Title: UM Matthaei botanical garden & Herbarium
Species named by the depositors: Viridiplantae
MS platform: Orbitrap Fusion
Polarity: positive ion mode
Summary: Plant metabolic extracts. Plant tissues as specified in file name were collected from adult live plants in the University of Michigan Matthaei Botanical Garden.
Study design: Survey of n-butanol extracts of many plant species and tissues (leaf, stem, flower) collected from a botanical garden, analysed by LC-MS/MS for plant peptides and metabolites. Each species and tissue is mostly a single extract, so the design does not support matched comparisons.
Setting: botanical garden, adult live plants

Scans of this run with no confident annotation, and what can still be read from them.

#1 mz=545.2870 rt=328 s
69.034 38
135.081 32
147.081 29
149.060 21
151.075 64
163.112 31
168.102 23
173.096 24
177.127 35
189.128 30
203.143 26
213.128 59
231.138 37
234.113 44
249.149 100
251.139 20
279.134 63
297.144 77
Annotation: Fragments with one fitting formula: 173.096 C12H13O+, 163.112 C11H15O+, 135.081 C9H11O+. Formula: undetermined. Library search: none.

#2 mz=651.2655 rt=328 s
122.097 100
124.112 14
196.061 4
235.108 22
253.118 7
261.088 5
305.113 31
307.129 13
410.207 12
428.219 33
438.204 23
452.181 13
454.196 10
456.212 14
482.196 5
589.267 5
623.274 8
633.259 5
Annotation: Fragments with one fitting formula: 124.112 C8H14N+, 122.097 C8H12N+. Formula candidates: C33H39N4O10+ (score 0.08, explains 91%). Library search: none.

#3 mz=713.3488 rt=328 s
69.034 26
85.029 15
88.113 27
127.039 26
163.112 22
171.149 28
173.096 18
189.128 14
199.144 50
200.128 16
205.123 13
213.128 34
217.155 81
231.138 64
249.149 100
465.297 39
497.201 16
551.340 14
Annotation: Fragments with one fitting formula: 171.149 C9H19N2O+, 163.112 C11H15O+, 127.039 C6H7O3+, 88.113 C5H14N+, 85.029 C4H5O2+. Formula candidates: C34H53N2O14+ (score 0.14, explains 92%). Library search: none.

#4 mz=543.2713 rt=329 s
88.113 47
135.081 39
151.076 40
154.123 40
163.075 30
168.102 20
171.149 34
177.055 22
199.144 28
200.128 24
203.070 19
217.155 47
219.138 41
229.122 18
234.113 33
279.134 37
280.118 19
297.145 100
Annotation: Fragments with one fitting formula: 171.149 C9H19N2O+, 154.123 C9H16NO+, 151.076 C9H11O2+, 135.081 C9H11O+, 88.113 C5H14N+. Formula: undetermined. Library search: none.

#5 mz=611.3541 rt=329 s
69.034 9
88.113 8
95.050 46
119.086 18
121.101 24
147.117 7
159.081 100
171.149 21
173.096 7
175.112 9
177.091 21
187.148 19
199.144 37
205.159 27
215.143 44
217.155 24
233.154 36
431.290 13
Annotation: Fragments with one fitting formula: 173.096 C12H13O+, 171.149 C9H19N2O+, 147.117 C11H15+, 121.101 C9H13+, 119.086 C9H11+, 95.050 C6H7O+, 88.113 C5H14N+. Formula candidates: C31H51N2O10+ (score 0.50, explains 97%). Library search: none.

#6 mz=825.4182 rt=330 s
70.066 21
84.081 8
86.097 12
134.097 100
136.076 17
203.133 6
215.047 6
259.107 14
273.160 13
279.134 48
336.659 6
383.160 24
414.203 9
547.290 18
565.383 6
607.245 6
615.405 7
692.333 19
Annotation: Best ion formula, uncertain: C45H57N6O9+. (p = 0.81)

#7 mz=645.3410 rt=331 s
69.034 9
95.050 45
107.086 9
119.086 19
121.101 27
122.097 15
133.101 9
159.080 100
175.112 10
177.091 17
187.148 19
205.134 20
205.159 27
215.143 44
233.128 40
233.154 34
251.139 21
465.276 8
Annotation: Fragments with one fitting formula: 133.101 C10H13+, 122.097 C8H12N+, 121.101 C9H13+, 119.086 C9H11+, 107.086 C8H11+, 95.050 C6H7O+. Formula: undetermined. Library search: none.

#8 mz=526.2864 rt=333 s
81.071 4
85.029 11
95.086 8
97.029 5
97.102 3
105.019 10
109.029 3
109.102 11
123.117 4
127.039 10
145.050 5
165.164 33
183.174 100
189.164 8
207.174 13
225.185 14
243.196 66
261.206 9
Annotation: Formula candidates: C23H44NO12+ (score 0.80, explains 92%). The first would be C23H40O12 as [M+NH4]+. If C23H44NO12+: fragment formulas: 243.196 C14H27O3+, 183.174 C12H23O+. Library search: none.

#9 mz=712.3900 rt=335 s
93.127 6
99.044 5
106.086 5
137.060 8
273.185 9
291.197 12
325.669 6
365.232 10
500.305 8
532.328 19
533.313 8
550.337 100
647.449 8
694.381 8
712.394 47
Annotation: Neutral losses: C6H10O5 to 550.337, C6H12O6 to 532.328. Best ion formula, uncertain: C36H58NO13+. A better scan would help confirm this. (p = 0.77)

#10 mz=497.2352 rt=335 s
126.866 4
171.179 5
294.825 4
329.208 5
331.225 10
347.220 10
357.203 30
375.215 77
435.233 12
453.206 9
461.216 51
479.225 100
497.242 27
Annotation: Neutral losses: H2O to 479.225, 2 H2O to 461.216. Formula: undetermined. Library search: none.

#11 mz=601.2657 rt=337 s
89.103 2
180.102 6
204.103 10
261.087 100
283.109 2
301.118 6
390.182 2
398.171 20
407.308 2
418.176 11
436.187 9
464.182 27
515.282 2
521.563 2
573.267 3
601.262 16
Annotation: Best ion formula, uncertain: C33H37N4O7+. This ion alone may not settle the call. (p = 0.76)

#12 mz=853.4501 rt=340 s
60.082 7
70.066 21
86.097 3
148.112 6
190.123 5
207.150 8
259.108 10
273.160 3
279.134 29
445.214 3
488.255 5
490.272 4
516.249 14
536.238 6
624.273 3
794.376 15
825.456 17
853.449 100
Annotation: Neutral losses: CO to 825.456. Fragments with one fitting formula: 148.112 C10H14N+. Formula: undetermined. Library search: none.

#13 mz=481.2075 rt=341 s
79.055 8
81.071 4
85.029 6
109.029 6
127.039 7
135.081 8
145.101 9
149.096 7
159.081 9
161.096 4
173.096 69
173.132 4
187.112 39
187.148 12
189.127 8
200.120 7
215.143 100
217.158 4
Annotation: Best ion formula, uncertain: C24H33O10+. (p = 0.86)

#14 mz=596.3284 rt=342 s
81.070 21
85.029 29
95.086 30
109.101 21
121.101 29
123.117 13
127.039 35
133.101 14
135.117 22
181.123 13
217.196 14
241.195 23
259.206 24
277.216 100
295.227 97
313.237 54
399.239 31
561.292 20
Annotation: Neutral losses: H2O + NH3 to 561.292. Peaks explained: 313.237 C18H33O4+, 295.227 C18H31O3+, 277.216 C18H29O2+, 127.039 C6H7O3+. Best ion formula, uncertain: C27H50NO13+. (p = 0.60)

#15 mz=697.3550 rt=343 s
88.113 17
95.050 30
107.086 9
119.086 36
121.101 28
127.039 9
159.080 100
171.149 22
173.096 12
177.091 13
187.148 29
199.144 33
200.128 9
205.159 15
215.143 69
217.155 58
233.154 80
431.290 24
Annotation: Fragments with one fitting formula: 171.149 C9H19N2O+, 127.039 C6H7O3+, 121.101 C9H13+, 119.086 C9H11+, 107.086 C8H11+, 95.050 C6H7O+. Formula: undetermined. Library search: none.

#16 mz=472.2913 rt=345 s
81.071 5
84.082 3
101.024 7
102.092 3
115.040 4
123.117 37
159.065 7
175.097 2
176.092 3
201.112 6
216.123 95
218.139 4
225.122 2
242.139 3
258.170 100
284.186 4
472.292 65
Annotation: Fragments with one fitting formula: 123.117 C9H15+, 101.024 C4H5O3+. Formula candidates: C24H42NO8+ (score 0.39, explains 88%). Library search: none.

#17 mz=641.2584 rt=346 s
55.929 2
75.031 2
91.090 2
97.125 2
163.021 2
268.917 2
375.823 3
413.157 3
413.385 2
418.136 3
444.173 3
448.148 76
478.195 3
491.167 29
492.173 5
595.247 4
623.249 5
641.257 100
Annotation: Likely formula C33H38N4O8 ([M+Na]+, ion C33H38N4NaO8+). This ion alone may not settle the call. (p = 0.72)

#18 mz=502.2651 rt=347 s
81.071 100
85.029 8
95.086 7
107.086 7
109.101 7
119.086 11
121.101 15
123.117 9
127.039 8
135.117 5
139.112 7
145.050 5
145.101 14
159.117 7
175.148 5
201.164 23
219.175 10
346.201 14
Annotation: Best ion formula, uncertain: C24H40NO10+. (p = 0.83)

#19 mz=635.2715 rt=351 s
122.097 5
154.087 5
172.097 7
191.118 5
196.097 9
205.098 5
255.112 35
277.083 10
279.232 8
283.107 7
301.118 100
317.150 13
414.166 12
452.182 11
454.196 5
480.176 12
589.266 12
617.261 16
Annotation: Neutral losses: H2O to 617.261, CH2O2 to 589.266. Formula candidates: C33H39N4O9+ (score 0.61, explains 93%); C34H43N4O4S2+ (score 0.13, explains 100%). The first would be C33H38N4O9 as [M+H]+. If C33H39N4O9+: fragment formulas: 301.118 C16H17N2O4+, 255.112 C15H15N2O2+. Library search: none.

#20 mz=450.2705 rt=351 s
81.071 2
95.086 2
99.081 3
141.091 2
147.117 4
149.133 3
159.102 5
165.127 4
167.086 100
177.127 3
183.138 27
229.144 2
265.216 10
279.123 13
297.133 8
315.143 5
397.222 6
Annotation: Fragments with one fitting formula: 159.102 C8H15O3+. Formula candidates: C21H40NO9+ (score 0.23, explains 74%). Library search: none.

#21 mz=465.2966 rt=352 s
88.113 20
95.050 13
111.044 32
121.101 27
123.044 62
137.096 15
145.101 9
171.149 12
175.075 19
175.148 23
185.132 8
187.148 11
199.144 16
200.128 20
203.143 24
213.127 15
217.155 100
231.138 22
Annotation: Best ion formula, uncertain: C25H41N2O6+. This ion alone may not settle the call. (p = 0.69)

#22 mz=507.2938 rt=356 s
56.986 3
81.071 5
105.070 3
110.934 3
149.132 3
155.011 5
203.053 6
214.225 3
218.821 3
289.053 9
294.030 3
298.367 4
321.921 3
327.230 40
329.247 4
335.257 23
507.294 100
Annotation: Likely formula C26H44O8 ([M+Na]+, ion C26H44NaO8+). A better scan would help confirm this. (p = 0.86)

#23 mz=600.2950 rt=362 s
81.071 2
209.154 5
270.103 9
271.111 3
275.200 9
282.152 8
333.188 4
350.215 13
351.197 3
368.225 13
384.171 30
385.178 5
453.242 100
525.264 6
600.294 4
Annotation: Formula candidates: C28H46N3O9S+ (score 0.52, explains 97%). The first would be C28H45N3O9S as [M+H]+. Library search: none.

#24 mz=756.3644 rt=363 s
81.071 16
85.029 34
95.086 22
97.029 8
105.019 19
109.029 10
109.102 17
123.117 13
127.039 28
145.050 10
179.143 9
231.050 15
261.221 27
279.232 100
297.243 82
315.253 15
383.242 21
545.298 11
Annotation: Main product ions: 297.243 C18H33O3+, 279.232 C18H31O2+, 261.221 C18H29O+, 127.039 C6H7O3+, 95.086 C7H11+, 85.029 C4H5O2+. Likely formula C33H54O18 ([M+NH4]+, ion C33H58NO18+). (p = 0.86)

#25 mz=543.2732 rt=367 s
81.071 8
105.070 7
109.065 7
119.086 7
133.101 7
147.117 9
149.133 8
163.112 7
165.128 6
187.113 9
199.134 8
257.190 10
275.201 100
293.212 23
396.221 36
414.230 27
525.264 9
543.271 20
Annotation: Neutral losses: C5H7NO3 to 414.230. Formula candidates: C26H43N2O8S+ (score 0.52, explains 88%). If C26H43N2O8S+: main product ions: 414.230 C21H36NO5S+, 396.221 C21H34NO4S+, 275.201 C18H27O2+. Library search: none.
